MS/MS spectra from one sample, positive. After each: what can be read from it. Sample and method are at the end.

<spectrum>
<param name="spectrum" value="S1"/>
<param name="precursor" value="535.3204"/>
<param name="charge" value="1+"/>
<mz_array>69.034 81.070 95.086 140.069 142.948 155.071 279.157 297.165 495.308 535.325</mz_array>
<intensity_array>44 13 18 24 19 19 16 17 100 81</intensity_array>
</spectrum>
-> Tentative composition C28H48NaO8+. Observed at 5.0 min.

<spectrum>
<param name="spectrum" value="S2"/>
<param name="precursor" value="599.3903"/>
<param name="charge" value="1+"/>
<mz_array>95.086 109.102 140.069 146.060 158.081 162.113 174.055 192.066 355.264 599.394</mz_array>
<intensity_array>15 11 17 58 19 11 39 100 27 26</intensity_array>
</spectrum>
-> Fragments with one fitting formula: 109.102 C8H13+, 95.086 C7H11+. Observed at 5.0 min.

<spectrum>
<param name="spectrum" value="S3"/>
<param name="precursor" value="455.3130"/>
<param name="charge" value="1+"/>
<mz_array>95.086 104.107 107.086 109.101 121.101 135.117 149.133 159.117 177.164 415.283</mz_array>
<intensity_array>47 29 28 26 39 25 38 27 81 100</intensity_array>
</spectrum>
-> Tentative composition C29H43O4+. Observed at 5.0 min.
Assigned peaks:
95.086 C7H11+
107.086 C8H11+
109.101 C8H13+
121.101 C9H13+
135.117 C10H15+
149.133 C11H17+
159.117 C12H15+
177.164 C13H21+
415.283 C26H39O4+ (C3H4 lost)

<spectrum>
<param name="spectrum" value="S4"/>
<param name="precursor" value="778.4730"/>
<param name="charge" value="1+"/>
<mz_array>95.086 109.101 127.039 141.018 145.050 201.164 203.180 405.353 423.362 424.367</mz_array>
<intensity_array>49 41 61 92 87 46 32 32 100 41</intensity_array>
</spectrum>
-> Tentative composition C42H68NO12+. Observed at 5.0 min.
Assigned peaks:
95.086 C7H11+
109.101 C8H13+
127.039 C6H7O3+
141.018 C6H5O4+
145.050 C6H9O4+
201.164 C15H21+
203.180 C15H23+
405.353 C30H45+
423.362 C30H47O+

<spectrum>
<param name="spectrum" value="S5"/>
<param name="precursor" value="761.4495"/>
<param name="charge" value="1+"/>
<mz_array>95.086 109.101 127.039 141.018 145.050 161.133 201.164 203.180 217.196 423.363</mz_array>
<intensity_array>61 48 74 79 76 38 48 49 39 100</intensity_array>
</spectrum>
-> Tentative composition C42H65O12+. Observed at 5.0 min.
Assigned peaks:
95.086 C7H11+
109.101 C8H13+
127.039 C6H7O3+
141.018 C6H5O4+
145.050 C6H9O4+
161.133 C12H17+
201.164 C15H21+
203.180 C15H23+
217.196 C16H25+
423.363 C30H47O+

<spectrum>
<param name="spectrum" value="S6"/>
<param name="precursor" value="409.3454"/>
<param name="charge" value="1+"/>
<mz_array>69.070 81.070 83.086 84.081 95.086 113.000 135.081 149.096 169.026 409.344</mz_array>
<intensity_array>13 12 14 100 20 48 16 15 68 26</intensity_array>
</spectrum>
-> Fragments with one fitting formula: 95.086 C7H11+, 84.081 C5H10N+, 83.086 C6H11+, 81.070 C6H9+, 69.070 C5H9+. Possible markers: 84.081 (lysine or pipecolate immonium). Observed at 5.0 min.

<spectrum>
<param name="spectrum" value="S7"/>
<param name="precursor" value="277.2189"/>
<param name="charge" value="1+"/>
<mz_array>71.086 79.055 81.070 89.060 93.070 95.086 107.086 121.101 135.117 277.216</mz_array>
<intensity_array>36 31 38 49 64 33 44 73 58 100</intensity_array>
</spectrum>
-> Tentative composition C18H29O2+. Observed at 5.0 min.
Assigned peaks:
71.086 C5H11+
79.055 C6H7+
81.070 C6H9+
93.070 C7H9+
95.086 C7H11+
107.086 C8H11+
121.101 C9H13+
135.117 C10H15+
277.216 C18H29O2+ precursor

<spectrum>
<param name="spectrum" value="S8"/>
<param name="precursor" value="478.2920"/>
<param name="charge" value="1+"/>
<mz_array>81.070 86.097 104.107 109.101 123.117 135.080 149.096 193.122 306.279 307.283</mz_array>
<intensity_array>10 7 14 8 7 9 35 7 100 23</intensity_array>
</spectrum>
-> C23H45NO7P+; most likely C23H44NO7P as [M+H]+. No structure assigned. Class: Glycerophospholipids. Observed at 5.0 min.
Possible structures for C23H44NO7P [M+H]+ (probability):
GP-NAE 18:2, CCCCCC=CCC=CCCCCCCCC(=O)NCCOP(=O)(O)OCC(O)CO, p=0.48
CCCCCC=CCC=CCCCCCCCC(=O)C(CN)OP(=O)(O)OCC(O)CO, p=0.05
something else, p=0.47
Assigned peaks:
81.070 C6H9+
86.097 C5H12N+
104.107 C5H14NO+
109.101 C8H13+
123.117 C9H15+
135.080 C9H11O+
149.096 C10H13O+
193.122 C12H17O2+
306.279 C20H36NO+

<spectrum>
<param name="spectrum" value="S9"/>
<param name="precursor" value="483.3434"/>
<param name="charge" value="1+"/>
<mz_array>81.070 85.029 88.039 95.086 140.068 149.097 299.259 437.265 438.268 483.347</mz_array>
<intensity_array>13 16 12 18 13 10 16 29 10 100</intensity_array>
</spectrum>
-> Tentative composition C26H47N2O6+. The call may need more than this one scan. Observed at 5.0 min.
Possible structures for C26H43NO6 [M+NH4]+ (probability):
glycohyocholic acid, CC(CCC(=O)NCC(=O)O)C1CCC2C3C(O)C(O)C4CC(O)CCC4(C)C3CCC12C, p=0.08
CC(CCC(=O)NCC(=O)O)C1CCC2C3(O)CCC4CC(O)CCC4(C)C3CC(O)C12C, p=0.04
glycocholic acid, CC(CCC(=O)NCC(=O)O)C1CCC2C3C(O)CC4CC(O)CCC4(C)C3CC(O)C12C, p=0.03
something else, p=0.85
Assigned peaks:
81.070 C6H9+
85.029 C4H5O2+
88.039 C3H6NO2+
95.086 C7H11+
149.097 C10H13O+
299.259 C18H35O3+
483.347 C26H47N2O6+ precursor

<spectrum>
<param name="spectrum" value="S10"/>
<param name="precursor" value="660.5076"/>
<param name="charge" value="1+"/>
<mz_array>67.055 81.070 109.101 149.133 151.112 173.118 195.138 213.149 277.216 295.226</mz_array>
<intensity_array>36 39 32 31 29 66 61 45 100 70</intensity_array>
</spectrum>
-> Tentative composition C36H70NO9+. Another ion of the same compound would help confirm this. Observed at 5.0 min.
Assigned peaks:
67.055 C5H7+
81.070 C6H9+
109.101 C8H13+
149.133 C11H17+
151.112 C10H15O+
173.118 C9H17O3+
195.138 C12H19O2+
213.149 C12H21O3+
277.216 C18H29O2+
295.226 C18H31O3+

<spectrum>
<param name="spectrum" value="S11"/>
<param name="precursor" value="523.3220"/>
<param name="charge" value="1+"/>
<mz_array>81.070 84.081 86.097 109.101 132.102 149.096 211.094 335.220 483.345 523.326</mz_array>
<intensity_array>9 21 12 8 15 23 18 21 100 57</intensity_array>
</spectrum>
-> Fragments with one fitting formula: 109.101 C8H13+, 86.097 C5H12N+, 84.081 C5H10N+, 81.070 C6H9+. Possible markers: 84.081 (lysine or pipecolate immonium). Observed at 4.9 min.

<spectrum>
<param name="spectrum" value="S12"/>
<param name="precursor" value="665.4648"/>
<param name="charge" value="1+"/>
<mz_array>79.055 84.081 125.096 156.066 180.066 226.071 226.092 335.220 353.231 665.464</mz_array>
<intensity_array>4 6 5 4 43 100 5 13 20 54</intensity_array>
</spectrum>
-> Tentative composition C36H66NaO9+. This scan alone may not settle the call. Some main peaks are unassigned, so the spectrum may be mixed. Observed at 5.0 min.

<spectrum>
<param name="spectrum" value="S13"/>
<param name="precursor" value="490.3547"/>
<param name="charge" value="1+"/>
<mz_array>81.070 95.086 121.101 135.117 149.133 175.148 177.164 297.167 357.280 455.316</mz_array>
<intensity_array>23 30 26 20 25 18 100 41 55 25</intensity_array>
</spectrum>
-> Tentative composition C29H48NO5+. Another ion of the same compound would help confirm this. Observed at 5.0 min.
Assigned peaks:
81.070 C6H9+
95.086 C7H11+
121.101 C9H13+
135.117 C10H15+
149.133 C11H17+
175.148 C13H19+
177.164 C13H21+
357.280 C24H37O2+
455.316 C29H43O4+ (H2O + NH3 lost)

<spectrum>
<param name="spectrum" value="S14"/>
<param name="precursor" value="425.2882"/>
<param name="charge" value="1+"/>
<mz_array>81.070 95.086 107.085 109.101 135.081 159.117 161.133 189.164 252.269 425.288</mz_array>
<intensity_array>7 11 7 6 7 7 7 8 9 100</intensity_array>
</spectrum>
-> Tentative composition C22H42NaO6+. Another ion of the same compound would help confirm this. Observed at 5.0 min.
Assigned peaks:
81.070 C6H9+
95.086 C7H11+
107.085 C8H11+
109.101 C8H13+
135.081 C9H11O+
159.117 C12H15+
161.133 C12H17+
189.164 C14H21+
425.288 C22H42NaO6+ precursor

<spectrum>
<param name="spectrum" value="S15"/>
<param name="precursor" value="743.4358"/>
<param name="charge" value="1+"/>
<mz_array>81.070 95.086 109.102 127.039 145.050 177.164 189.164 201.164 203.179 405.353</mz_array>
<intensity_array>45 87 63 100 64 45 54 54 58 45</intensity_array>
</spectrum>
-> Fragments with one fitting formula: 109.102 C8H13+, 95.086 C7H11+, 81.070 C6H9+. Ranked ion formulas (unconfirmed): C42H63O11+ 0.17. Observed at 5.0 min.

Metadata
Organism: Mus musculus
Mass spectrometer: Q Exactive
Study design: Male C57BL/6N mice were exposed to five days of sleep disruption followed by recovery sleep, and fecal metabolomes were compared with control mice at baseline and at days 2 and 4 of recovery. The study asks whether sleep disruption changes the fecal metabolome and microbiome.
Strain: C57BL/6N
Material: feces
Method: C18 UHPLC, Q Exactive, positive mode
Study: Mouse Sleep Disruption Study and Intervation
